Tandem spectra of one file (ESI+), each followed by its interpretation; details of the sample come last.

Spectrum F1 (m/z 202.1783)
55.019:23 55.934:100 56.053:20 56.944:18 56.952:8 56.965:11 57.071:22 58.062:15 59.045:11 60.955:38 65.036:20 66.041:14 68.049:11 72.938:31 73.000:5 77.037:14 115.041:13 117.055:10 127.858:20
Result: The ion is C11H24NO2+. A better scan would help confirm this. Some main peaks are unassigned, so the spectrum may be mixed. It comes off at 0.5 min.

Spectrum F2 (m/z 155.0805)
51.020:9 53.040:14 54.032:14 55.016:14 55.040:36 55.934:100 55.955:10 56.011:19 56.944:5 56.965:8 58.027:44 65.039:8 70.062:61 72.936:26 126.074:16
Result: Ion formula probably C7H11N2O2+. Some main peaks are unassigned, so the spectrum may be mixed. It comes off at 0.6 min.

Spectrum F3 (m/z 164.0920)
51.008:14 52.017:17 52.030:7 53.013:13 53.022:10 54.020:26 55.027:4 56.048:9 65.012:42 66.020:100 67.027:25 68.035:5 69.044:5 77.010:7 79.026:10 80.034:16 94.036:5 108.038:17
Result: [M+H]+ of C7H9N5, probably 6-dimethylaminopurine, CN(C)c1ncnc2nc[nH]c12. Confidence 0.87. It comes off at 0.6 min.
Candidates for C7H9N5 [M+H]+, with the chance of each: 6-dimethylaminopurine, CN(C)c1ncnc2nc[nH]c12 0.87; something else 0.13

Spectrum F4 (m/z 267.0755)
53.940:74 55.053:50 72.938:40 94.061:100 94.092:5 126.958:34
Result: Ion formula probably C15H11N2O3+. A better scan would help confirm this. Some main peaks are unassigned, so the spectrum may be mixed. It comes off at 0.6 min.

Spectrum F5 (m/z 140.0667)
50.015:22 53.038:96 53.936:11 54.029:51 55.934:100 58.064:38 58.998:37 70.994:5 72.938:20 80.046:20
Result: Neutral losses: C2H4O2 to 80.046. The ion is C5H11NNaO2+. This ion alone may not settle the call. Some main peaks are unassigned, so the spectrum may be mixed. It comes off at 0.7 min.

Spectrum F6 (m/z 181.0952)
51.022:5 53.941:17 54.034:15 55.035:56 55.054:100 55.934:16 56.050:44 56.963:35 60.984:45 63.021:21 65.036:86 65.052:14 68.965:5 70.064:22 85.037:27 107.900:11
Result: The ion is C9H13N2O2+. A better scan would help confirm this. Some main peaks are unassigned, so the spectrum may be mixed. It comes off at 0.7 min.

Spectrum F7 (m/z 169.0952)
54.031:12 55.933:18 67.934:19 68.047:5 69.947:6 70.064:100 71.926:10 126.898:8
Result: Likely formula C8H12N2O2 ([M+H]+, ion C8H13N2O2+). A better scan would help confirm this. Confidence 0.84. It comes off at 0.7 min.

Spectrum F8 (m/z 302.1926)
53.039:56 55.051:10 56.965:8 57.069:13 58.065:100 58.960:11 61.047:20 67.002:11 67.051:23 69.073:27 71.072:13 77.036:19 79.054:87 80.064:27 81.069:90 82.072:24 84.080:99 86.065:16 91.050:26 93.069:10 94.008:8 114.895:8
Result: Likely formula C15H27NO5 ([M+H]+, ion C15H28NO5+). Confidence 0.78. It comes off at 0.7 min.
Candidates for C15H27NO5 [M+H]+, with the chance of each: CC1(C)CC(OC(=O)CCC(=O)O)CC(C)(C)N1CCO 0.11; CC1(C)CC(O)CC(C)(C)N1CCOC(=O)CCC(=O)O 0.04; something else 0.85

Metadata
Source: Antarctic bacteria
Instrument: Agilent QTOF
Study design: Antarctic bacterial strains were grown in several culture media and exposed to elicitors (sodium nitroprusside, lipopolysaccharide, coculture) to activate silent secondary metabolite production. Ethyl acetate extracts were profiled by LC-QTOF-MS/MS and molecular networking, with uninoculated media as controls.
Medium: CGA
Dataset: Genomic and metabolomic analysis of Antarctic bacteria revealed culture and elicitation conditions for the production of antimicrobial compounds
